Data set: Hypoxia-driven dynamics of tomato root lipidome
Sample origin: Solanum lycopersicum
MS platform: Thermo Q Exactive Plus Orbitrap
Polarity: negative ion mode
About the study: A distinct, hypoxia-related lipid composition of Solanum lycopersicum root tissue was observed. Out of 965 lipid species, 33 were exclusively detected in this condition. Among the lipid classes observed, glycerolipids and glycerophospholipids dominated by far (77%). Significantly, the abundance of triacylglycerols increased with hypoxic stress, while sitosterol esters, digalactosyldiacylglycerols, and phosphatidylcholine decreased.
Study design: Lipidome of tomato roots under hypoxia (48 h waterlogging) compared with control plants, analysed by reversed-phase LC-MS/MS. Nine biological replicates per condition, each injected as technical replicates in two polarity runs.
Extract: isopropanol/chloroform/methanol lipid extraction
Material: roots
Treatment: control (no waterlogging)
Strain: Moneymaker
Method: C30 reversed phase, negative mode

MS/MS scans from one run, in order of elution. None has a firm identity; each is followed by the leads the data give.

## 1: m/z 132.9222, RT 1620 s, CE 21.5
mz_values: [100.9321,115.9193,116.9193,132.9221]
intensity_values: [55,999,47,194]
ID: Reads as inorganic or metal-containing ion. A better scan would help confirm this.

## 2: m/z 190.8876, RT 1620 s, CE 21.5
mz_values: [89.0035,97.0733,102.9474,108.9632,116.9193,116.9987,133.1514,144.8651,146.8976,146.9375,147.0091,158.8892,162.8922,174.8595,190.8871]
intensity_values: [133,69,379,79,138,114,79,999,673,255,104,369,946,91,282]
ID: Reads as inorganic or metal-containing ion. The spectrum may be mixed.

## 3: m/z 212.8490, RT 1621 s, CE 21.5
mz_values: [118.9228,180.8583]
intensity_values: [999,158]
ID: Reads as inorganic or metal-containing ion. The spectrum may be mixed.

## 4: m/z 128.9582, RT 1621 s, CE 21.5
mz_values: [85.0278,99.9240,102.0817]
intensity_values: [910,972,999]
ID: Reads as inorganic or metal-containing ion. A better scan would help confirm this. The spectrum may be mixed.

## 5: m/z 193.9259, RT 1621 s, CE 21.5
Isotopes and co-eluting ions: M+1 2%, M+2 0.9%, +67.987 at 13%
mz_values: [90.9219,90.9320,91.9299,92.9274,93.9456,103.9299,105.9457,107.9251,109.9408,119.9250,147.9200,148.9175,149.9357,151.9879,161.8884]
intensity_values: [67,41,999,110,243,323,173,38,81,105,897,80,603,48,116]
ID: Reads as inorganic or metal-containing ion.

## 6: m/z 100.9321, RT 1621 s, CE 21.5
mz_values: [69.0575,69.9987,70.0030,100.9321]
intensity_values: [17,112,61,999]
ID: Reads as inorganic or metal-containing ion. A better scan would help confirm this.

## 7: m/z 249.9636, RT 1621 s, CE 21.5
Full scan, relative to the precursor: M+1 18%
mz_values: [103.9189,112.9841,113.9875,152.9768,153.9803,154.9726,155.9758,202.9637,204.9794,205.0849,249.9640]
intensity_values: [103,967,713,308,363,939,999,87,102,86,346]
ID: Reads as inorganic or metal-containing ion.

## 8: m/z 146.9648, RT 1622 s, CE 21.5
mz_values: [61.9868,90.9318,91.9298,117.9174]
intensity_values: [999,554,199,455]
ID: Reads as inorganic or metal-containing ion. The spectrum may be mixed.

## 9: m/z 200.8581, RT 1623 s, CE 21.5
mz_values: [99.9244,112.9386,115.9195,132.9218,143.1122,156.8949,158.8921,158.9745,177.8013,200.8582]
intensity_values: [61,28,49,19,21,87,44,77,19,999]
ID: Reads as inorganic or metal-containing ion. The spectrum may be mixed.

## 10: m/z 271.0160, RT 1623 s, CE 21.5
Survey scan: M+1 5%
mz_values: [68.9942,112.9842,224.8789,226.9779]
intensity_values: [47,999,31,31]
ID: Reads as inorganic or metal-containing ion.

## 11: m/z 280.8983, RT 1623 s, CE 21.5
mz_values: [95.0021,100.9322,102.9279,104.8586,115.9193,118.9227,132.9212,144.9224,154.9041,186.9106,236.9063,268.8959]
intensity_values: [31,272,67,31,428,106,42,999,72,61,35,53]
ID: Reads as inorganic or metal-containing ion.

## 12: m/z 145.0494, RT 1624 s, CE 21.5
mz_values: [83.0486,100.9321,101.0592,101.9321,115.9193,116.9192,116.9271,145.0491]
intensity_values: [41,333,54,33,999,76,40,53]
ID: Reads as inorganic or metal-containing ion. The spectrum may be mixed.

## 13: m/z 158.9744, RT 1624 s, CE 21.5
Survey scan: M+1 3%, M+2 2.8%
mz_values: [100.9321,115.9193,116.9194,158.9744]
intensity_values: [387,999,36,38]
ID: Reads as inorganic or metal-containing ion.

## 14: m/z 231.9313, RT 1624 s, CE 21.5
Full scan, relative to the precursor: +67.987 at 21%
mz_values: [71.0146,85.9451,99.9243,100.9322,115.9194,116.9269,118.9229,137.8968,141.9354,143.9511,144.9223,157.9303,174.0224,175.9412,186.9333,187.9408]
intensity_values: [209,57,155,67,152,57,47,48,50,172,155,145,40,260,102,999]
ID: Reads as inorganic or metal-containing ion.

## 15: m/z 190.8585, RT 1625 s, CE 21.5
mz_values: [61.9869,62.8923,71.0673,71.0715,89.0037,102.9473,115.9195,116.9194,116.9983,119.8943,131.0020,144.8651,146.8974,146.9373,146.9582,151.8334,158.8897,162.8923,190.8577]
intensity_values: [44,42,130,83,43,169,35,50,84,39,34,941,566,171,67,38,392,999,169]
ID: Reads as inorganic or metal-containing ion. The spectrum may be mixed.

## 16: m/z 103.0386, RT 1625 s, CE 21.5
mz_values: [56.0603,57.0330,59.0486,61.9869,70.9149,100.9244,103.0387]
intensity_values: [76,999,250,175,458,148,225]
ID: Neutral losses: CO2 to 59.0486, CH2O2 to 57.0330.

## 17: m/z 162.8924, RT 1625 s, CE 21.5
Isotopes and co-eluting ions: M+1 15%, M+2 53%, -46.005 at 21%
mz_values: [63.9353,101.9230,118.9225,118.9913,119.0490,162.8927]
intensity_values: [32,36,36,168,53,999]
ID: Reads as inorganic or metal-containing ion. A better scan would help confirm this.

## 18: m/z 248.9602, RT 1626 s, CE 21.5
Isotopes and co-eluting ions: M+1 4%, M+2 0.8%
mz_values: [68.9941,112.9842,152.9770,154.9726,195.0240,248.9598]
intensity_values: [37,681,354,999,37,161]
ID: Reads as inorganic or metal-containing ion.

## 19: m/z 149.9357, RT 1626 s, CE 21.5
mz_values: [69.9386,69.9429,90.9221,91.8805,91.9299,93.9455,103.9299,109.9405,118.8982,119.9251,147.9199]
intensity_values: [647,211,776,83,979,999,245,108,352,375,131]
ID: Reads as inorganic or metal-containing ion.

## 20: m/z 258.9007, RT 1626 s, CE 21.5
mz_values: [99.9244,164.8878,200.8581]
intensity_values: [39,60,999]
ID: Reads as inorganic or metal-containing ion. A better scan would help confirm this.

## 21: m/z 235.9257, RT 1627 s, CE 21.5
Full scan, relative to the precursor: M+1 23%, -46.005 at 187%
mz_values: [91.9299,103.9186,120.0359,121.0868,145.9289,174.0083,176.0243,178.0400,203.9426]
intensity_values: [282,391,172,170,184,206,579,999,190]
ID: Reads as inorganic or metal-containing ion.

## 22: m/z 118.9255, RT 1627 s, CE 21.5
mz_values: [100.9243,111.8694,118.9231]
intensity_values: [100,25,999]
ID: Reads as inorganic or metal-containing ion. A better scan would help confirm this. The spectrum may be mixed.
